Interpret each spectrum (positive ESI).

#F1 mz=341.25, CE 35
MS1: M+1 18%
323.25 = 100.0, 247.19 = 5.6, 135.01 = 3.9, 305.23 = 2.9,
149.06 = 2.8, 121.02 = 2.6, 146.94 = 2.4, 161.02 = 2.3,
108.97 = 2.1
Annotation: Best ion formula, uncertain: C23H33O2+. The call may need more than this one scan. RT = 74.4 min

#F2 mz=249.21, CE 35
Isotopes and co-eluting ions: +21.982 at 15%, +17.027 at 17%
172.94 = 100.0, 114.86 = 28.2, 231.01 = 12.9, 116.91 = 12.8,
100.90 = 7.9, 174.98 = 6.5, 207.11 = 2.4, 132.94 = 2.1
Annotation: Best ion formula, uncertain: C13H29O4+. The call may need more than this one scan. RT = 74.4 min

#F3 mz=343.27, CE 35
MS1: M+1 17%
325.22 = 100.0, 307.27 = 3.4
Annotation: Best ion formula, uncertain: C20H39O2S+. The call may need more than this one scan. RT = 74.5 min

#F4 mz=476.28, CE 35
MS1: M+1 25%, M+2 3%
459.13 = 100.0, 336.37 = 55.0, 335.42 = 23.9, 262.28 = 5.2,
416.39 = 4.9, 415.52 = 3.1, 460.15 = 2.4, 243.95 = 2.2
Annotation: Best ion formula, uncertain: C23H43NO7P+. The call may need more than this one scan. RT = 74.8 min

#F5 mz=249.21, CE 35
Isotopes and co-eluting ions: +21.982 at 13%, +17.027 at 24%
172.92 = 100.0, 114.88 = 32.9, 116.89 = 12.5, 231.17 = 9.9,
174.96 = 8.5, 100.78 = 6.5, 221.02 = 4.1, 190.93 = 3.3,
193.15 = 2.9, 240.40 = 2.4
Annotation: Best ion formula, uncertain: C13H29O4+. The call may need more than this one scan. RT = 74.8 min

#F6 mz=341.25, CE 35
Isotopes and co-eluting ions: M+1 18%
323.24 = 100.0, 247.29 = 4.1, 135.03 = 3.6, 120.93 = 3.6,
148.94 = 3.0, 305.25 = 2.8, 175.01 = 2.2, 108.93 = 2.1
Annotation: Best ion formula, uncertain: C23H33O2+. The call may need more than this one scan. RT = 74.9 min

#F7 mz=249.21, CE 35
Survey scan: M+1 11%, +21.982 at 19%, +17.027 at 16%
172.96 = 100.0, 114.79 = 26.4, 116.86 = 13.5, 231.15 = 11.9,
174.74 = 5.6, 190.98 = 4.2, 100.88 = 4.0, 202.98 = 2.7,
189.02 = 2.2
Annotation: Best ion formula, uncertain: C13H29O4+. The call may need more than this one scan. RT = 74.9 min

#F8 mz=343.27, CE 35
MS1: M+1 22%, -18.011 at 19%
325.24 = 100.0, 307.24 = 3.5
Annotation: Best ion formula, uncertain: C20H39O2S+. The call may need more than this one scan. RT = 75.0 min

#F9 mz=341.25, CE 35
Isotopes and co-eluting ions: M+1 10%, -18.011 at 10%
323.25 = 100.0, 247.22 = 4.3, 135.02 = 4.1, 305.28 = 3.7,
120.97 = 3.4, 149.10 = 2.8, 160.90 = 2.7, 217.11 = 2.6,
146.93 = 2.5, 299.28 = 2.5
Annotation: Best ion formula, uncertain: C23H33O2+. The call may need more than this one scan. RT = 75.0 min

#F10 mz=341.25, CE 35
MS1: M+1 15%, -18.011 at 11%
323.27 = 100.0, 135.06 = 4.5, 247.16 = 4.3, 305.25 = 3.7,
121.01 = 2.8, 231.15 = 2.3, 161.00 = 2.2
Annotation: Best ion formula, uncertain: C23H33O2+. The call may need more than this one scan. RT = 75.1 min

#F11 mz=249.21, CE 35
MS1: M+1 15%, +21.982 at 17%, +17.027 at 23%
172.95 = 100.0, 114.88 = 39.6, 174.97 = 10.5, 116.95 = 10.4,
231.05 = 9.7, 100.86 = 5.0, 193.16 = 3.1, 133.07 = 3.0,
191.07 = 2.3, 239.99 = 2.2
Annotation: Best ion formula, uncertain: C13H29O4+. The call may need more than this one scan. RT = 75.3 min

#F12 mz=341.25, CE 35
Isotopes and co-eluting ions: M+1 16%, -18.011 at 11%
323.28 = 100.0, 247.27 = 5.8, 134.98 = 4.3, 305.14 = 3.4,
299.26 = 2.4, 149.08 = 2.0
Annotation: Best ion formula, uncertain: C23H33O2+. The call may need more than this one scan. RT = 75.4 min

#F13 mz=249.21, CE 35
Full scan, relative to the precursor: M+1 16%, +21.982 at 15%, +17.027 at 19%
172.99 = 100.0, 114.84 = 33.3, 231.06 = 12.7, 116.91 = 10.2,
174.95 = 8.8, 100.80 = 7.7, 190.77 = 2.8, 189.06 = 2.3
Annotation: Best ion formula, uncertain: C13H29O4+. The call may need more than this one scan. RT = 75.4 min

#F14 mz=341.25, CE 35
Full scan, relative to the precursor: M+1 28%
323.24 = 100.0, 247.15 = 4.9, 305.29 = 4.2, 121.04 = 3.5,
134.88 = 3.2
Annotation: Best ion formula, uncertain: C23H33O2+. The call may need more than this one scan. RT = 75.5 min

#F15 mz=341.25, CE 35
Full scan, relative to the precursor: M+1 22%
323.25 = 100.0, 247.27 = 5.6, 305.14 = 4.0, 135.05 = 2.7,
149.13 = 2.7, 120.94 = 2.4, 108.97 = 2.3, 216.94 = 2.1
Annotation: Best ion formula, uncertain: C23H33O2+. The call may need more than this one scan. RT = 75.5 min

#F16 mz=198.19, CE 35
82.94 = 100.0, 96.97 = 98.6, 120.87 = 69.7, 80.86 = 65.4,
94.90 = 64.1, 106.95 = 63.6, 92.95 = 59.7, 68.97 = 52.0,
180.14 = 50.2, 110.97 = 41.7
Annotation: Best ion formula, uncertain: C12H24NO+. The call may need more than this one scan. RT = 75.7 min

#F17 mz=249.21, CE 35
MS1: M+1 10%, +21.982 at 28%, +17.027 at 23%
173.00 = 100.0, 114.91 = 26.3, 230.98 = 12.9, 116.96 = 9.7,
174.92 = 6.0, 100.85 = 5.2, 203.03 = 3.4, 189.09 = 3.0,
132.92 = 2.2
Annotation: Best ion formula, uncertain: C13H29O4+. The call may need more than this one scan. RT = 75.8 min

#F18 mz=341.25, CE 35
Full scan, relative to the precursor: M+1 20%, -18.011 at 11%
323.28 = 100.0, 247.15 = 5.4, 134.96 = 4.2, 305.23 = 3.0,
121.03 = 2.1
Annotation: Best ion formula, uncertain: C23H33O2+. The call may need more than this one scan. RT = 75.9 min

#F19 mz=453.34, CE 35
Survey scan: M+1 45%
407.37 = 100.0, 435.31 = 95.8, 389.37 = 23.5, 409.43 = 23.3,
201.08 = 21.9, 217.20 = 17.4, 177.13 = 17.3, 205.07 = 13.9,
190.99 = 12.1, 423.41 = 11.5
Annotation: Best ion formula, uncertain: C30H45O3+. The call may need more than this one scan. RT = 75.9 min

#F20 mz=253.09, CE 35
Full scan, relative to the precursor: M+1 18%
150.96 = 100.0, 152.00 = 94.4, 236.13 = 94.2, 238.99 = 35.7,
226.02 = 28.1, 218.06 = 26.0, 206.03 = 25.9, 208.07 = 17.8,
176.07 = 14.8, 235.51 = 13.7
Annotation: Best ion formula, uncertain: C16H13O3+. The call may need more than this one scan. RT = 75.9 min

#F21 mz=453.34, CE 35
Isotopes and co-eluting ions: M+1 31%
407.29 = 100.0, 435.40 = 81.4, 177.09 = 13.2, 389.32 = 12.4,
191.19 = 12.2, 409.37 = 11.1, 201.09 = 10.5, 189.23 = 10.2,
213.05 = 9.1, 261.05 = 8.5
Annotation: Best ion formula, uncertain: C30H45O3+. The call may need more than this one scan. RT = 75.9 min

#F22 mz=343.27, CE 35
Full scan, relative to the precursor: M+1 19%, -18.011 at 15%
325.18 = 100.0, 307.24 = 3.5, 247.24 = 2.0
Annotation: Best ion formula, uncertain: C20H39O2S+. The call may need more than this one scan. RT = 75.9 min

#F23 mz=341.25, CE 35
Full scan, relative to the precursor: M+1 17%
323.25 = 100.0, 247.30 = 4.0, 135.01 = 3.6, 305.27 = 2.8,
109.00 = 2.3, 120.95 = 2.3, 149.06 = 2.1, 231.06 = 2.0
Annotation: Best ion formula, uncertain: C23H33O2+. The call may need more than this one scan. RT = 76.0 min

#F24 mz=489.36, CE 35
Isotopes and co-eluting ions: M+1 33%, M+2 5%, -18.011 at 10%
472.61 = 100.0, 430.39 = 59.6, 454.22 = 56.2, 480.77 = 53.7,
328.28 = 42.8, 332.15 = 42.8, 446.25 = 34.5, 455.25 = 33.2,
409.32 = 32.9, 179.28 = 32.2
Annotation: Best ion formula, uncertain: C30H49O5+. The call may need more than this one scan. RT = 76.1 min

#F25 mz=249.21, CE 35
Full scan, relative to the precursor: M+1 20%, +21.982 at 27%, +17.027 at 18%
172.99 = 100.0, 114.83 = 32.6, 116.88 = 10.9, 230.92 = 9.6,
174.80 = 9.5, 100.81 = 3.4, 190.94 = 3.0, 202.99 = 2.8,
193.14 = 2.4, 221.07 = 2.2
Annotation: Best ion formula, uncertain: C13H29O4+. The call may need more than this one scan. RT = 76.1 min

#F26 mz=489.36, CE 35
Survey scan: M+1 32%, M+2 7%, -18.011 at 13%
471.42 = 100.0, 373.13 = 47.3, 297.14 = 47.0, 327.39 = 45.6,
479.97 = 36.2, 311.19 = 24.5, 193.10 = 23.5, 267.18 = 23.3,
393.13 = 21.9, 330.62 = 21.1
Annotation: Best ion formula, uncertain: C30H49O5+. The call may need more than this one scan. RT = 76.2 min

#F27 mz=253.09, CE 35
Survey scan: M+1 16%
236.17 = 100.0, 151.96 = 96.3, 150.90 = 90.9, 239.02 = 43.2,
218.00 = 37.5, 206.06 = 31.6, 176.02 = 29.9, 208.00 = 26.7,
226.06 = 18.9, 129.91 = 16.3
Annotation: Best ion formula, uncertain: C16H13O3+. The call may need more than this one scan. RT = 76.3 min

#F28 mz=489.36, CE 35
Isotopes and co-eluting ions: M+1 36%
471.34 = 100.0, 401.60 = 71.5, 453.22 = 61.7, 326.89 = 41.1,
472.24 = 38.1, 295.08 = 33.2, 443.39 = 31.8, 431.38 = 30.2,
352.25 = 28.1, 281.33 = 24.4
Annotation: Best ion formula, uncertain: C30H49O5+. The call may need more than this one scan. RT = 76.3 min

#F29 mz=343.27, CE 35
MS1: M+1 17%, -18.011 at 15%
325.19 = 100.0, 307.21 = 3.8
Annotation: Best ion formula, uncertain: C20H39O2S+. The call may need more than this one scan. RT = 76.4 min

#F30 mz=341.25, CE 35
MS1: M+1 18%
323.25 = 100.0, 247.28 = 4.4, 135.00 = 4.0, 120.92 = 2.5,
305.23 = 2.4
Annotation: Best ion formula, uncertain: C23H33O2+. The call may need more than this one scan. RT = 76.4 min

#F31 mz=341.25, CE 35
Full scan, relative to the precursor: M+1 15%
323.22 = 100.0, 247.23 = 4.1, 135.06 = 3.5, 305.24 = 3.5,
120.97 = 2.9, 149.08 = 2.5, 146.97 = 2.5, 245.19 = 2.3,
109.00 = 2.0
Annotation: Best ion formula, uncertain: C23H33O2+. The call may need more than this one scan. RT = 76.5 min

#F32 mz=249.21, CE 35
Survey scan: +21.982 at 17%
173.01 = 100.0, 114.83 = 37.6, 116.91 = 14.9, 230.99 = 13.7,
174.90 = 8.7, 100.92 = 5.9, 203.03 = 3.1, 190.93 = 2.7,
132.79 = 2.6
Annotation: Best ion formula, uncertain: C13H29O4+. The call may need more than this one scan. RT = 76.5 min

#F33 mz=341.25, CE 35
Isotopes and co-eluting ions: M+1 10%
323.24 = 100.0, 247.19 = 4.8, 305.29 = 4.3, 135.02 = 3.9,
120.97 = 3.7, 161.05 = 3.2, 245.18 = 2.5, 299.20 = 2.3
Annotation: Best ion formula, uncertain: C23H33O2+. The call may need more than this one scan. RT = 76.6 min

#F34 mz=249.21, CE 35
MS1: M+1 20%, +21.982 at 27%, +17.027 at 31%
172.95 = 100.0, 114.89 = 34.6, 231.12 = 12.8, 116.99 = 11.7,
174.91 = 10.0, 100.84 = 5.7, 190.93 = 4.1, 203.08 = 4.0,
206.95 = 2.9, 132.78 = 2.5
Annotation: Best ion formula, uncertain: C13H29O4+. The call may need more than this one scan. RT = 76.6 min

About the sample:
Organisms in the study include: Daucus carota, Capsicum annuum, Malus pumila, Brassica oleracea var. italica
Instrument: LTQ-FT (Thermo Fisher Scientific)
Sample: isolate: KDRI2022_SE62_KP015; tissue: fruit; organism: Fragaria x ananassa
Study: LC-MS analysis of 15 vegetables and fruits
